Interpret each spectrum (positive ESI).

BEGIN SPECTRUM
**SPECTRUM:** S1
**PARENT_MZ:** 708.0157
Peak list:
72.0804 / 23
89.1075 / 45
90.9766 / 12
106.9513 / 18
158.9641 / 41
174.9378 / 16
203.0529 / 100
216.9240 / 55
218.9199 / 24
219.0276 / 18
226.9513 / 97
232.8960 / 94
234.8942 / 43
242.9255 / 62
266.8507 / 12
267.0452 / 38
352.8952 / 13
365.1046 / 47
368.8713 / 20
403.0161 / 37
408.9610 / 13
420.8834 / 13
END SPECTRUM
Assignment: Small ions: 89.1075 C4H13N2+, 72.0804 C4H10N+. It comes off at 0.2 min.

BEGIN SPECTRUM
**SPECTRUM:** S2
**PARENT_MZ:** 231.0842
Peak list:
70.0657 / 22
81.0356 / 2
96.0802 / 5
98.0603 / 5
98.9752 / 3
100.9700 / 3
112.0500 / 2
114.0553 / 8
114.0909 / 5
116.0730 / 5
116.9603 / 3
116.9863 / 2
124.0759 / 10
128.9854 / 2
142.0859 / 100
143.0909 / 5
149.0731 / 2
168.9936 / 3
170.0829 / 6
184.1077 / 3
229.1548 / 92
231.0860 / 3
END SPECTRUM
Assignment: Small ions: 124.0759 C7H10NO+, 114.0553 C5H8NO2+, 70.0657 C4H8N+. Often a marker: 70.0657 (proline immonium); isomers are possible. It comes off at 0.3 min.

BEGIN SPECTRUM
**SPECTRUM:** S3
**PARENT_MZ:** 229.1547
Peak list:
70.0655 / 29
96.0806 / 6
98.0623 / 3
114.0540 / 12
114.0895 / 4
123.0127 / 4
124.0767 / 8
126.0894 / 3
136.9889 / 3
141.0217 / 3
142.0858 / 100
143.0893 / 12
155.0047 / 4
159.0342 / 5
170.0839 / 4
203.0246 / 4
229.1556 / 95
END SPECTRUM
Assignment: [M+H]+ of C11H20N2O3; best candidate, uncertain: Tmap, CC(C(=O)N1CCCC1C(=O)[O-])[N+](C)(C)C. A better scan would help confirm this. Estimated probability 0.67. It comes off at 0.5 min.
Chance of each structure for C11H20N2O3 [M+H]+: Tmap, CC(C(=O)N1CCCC1C(=O)[O-])[N+](C)(C)C: 0.67; not listed: 0.33
Fragment ions: 70.0655 = C4H8N+ loss of C7H13NO3; 96.0806 = C6H10N+ loss of C5H11NO3; 124.0767 = C7H10NO+ loss of C4H11NO2; 142.0858 = C7H12NO2+ loss of C4H9NO; 229.1556 = precursor

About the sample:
Source given for the study: food metagenome
Instrument: maXis
Material: food and beverage
Method: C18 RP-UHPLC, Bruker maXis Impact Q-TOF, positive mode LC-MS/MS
Extract: ethanol
Project: Global Foodomics dataset 3500
Keywords: food
